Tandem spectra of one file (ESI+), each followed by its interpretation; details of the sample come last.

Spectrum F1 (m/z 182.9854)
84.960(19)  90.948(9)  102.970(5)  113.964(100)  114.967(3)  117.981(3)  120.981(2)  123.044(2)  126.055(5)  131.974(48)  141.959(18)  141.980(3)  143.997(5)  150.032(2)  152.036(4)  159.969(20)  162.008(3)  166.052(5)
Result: Likely inorganic or metal-containing ion. It comes off at 1.0 min.

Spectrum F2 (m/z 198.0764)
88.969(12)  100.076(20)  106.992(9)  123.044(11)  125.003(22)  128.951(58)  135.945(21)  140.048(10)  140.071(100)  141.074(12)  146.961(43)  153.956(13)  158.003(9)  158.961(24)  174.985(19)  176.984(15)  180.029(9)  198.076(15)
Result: Tentative composition C9H12NO4+. A better scan would help confirm this. Much of the strong signal is not assigned to this ion. It comes off at 1.0 min.

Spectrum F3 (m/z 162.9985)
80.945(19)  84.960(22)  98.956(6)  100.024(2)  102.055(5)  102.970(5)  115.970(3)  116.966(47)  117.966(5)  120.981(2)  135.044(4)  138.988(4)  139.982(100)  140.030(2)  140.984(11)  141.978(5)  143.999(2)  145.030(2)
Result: Likely inorganic or metal-containing ion. It comes off at 1.0 min.

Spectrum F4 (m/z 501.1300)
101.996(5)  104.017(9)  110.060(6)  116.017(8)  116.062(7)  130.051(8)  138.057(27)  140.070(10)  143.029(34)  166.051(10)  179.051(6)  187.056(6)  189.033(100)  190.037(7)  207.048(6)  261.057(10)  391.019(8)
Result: Candidate ion formulas, none certain: C19H25N4O10S+, score 0.09. It comes off at 1.0 min.

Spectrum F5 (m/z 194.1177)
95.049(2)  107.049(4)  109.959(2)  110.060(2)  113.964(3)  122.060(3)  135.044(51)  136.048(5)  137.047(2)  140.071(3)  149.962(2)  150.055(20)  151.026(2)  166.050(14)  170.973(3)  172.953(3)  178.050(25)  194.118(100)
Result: Likely formula C11H15NO2 ([M+H]+, ion C11H16NO2+). It comes off at 1.0 min.
Assigned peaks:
  95.049: C6H7O+ (loss of C5H9NO)
  107.049: C7H7O+ (loss of C4H9NO)
  122.060: C7H8NO+ (loss of C4H8O)
  135.044: C8H7O2+ (loss of C3H9N)
  140.071: C7H10NO2+ (loss of C4H6)
  150.055: C8H8NO2+ (loss of C3H8)
  194.118: C11H16NO2+ (precursor)

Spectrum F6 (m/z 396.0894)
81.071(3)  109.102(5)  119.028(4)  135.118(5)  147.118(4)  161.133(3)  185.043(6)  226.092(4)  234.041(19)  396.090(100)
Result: Likely formula C15H19NO10 ([M+Na]+, ion C15H19NNaO10+). A better scan would help confirm this. It comes off at 1.0 min.
Assigned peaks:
  81.071: C6H9+
  109.102: C8H13+
  135.118: C10H15+
  147.118: C11H15+
  161.133: C12H17+
  185.043: C6H10NaO5+
  226.092: C7H16NO7+
  234.041: C11H8NO5+
  396.090: C15H19NNaO10+ (precursor)
Possible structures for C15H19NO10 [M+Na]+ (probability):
  DIMBOA + O-Hex, COc1ccc2c(c1)OC(OC1OC(CO)C(O)C(O)C1O)C(=O)N2O: 0.18
  COC(=O)CC(C=CC(=O)O)=C(C#N)OC1OC(CO)C(O)C(O)C1O: 0.07
  other: 0.75

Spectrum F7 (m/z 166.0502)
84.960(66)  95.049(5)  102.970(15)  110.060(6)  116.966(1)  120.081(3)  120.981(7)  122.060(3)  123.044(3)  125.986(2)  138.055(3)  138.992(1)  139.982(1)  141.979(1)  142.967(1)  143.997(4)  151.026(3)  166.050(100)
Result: Likely calcium adduct ion: CaC2H12N3O3+. It comes off at 1.0 min.

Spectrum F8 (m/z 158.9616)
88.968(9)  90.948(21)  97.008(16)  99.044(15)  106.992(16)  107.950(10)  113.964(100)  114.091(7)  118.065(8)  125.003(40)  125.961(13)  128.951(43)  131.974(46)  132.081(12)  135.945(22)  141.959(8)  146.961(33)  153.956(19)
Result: Likely inorganic or metal-containing ion. It comes off at 1.0 min.

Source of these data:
Source: Zea mays
MS platform: Q-Exactive
Preparation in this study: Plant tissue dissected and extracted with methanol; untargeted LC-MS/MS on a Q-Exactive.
Material: corn plant tissue
Treatment: untreated control
Extract: methanol
Dataset: Corn-Bacillus Interaction V
Repository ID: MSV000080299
